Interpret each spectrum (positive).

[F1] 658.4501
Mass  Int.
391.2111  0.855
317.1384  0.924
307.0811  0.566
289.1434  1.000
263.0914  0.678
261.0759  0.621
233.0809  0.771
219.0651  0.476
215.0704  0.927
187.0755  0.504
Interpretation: No annotation. tR 10.9 min.

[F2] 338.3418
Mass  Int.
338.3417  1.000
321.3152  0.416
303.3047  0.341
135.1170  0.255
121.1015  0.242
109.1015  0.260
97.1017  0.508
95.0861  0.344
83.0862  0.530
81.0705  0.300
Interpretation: Likely formula C22H43NO ([M+H]+, ion C22H44NO+). tR 11.0 min.
Annotated peaks: 81.0705 = C6H9+; 83.0862 = C6H11+; 95.0861 = C7H11+; 97.1017 = C7H13+; 109.1015 = C8H13+; 121.1015 = C9H13+; 135.1170 = C10H15+; 303.3047 = C22H39+ (loss of H2O + NH3); 321.3152 = C22H41O+ (loss of NH3); 338.3417 = C22H44NO+ precursor

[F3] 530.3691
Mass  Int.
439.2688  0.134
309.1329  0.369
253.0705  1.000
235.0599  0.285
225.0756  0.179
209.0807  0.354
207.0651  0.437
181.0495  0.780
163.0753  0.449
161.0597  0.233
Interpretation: Likely formula C28H48O8 ([M+NH4]+, ion C28H52NO8+). tR 10.6 min.
Annotated peaks: 161.0597 = C10H9O2+; 163.0753 = C10H11O2+; 181.0495 = C9H9O4+; 207.0651 = C11H11O4+; 209.0807 = C11H13O4+; 225.0756 = C11H13O5+; 235.0599 = C12H11O5+; 253.0705 = C12H13O6+

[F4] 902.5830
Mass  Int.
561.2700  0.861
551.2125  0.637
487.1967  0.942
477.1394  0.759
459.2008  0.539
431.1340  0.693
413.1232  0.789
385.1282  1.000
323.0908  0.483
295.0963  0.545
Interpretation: Unknown. tR 10.7 min.

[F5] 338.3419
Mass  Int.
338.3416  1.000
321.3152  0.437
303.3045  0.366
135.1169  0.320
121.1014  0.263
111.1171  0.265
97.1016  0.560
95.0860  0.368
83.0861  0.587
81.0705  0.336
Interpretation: Likely formula C22H43NO ([M+H]+, ion C22H44NO+). Likely class: Fatty Acyls. tR 10.9 min.
Annotated peaks: 81.0705 = C6H9+; 83.0861 = C6H11+; 95.0860 = C7H11+; 97.1016 = C7H13+; 111.1171 = C8H15+; 121.1014 = C9H13+; 135.1169 = C10H15+; 303.3045 = C22H39+ (loss of H2O + NH3); 321.3152 = C22H41O+ (loss of NH3); 338.3416 = C22H44NO+ precursor

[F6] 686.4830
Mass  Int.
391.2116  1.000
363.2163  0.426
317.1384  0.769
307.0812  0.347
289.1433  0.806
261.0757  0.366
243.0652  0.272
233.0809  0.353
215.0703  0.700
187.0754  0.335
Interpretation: Tentative formulas, best first: C37H68NO10+, score 0.29. tR 10.8 min.

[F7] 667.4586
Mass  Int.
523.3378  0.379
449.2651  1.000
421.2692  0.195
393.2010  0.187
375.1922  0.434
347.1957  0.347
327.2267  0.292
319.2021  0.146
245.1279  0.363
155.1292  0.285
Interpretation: Fragments with one fitting formula: 155.1292 C7H15N4+. tR 10.5 min.

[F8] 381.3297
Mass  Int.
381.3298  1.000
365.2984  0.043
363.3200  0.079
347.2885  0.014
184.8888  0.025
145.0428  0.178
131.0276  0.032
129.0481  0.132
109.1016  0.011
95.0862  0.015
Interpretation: Neutral losses: H2O to 363.3200. Fragments with one fitting formula: 109.1016 C8H13+, 95.0862 C7H11+. tR 10.4 min.

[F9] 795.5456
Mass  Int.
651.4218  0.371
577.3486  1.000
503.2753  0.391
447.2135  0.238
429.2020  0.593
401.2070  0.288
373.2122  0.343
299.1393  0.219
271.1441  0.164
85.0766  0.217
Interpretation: Fragments with one fitting formula: 85.0766 C4H9N2+. tR 10.7 min.

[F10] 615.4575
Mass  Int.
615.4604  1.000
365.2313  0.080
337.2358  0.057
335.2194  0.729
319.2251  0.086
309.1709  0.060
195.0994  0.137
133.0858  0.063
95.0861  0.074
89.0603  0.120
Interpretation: Likely formula C36H64O6 ([M+Na]+, ion C36H64NaO6+). Likely class: Fatty Acyls. This scan alone may not settle the call. tR 10.9 min.
Annotated peaks: 95.0861 = C7H11+; 195.0994 = C9H16NaO3+; 309.1709 = C17H25O5+; 319.2251 = C18H32NaO3+; 335.2194 = C18H32NaO4+; 337.2358 = C18H34NaO4+; 365.2313 = C19H34NaO5+; 615.4604 = C36H64NaO6+ precursor

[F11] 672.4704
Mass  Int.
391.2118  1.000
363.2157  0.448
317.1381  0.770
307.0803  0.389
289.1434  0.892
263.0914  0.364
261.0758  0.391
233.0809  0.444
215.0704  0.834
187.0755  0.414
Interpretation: No annotation. tR 10.8 min.

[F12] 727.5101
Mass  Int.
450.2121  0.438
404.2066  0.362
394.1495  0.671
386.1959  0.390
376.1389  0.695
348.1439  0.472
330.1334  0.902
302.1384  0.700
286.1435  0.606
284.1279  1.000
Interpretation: Tentative formulas, best first: C39H71N2O10+, score 0.40. tR 10.7 min.

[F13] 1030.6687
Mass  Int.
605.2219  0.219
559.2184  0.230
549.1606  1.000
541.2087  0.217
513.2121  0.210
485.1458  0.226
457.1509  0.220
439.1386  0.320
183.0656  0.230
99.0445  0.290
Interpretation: Fragments with one fitting formula: 99.0445 C5H7O2+. tR 10.9 min.

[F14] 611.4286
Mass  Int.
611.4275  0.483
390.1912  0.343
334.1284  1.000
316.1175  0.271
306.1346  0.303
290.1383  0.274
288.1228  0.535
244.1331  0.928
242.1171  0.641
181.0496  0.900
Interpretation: Not annotated. tR 10.6 min.

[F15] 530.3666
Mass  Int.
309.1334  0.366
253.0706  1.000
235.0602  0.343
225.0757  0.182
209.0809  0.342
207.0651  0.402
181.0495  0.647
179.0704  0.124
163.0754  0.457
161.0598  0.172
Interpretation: Likely formula C28H48O8 ([M+NH4]+, ion C28H52NO8+). tR 10.7 min.
Annotated peaks: 161.0598 = C10H9O2+; 163.0754 = C10H11O2+; 179.0704 = C10H11O3+; 181.0495 = C9H9O4+; 207.0651 = C11H11O4+; 209.0809 = C11H13O4+; 225.0757 = C11H13O5+; 235.0602 = C12H11O5+; 253.0706 = C12H13O6+

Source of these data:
Species: Mus musculus
Instrument: Q Exactive
Study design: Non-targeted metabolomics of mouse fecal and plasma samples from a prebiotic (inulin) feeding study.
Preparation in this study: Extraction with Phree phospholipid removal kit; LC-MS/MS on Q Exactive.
Extract: Phree phospholipid removal kit
Treatment: inulin prebiotic
Material: plasma
Title: Plasma and Fecal Samples
Repository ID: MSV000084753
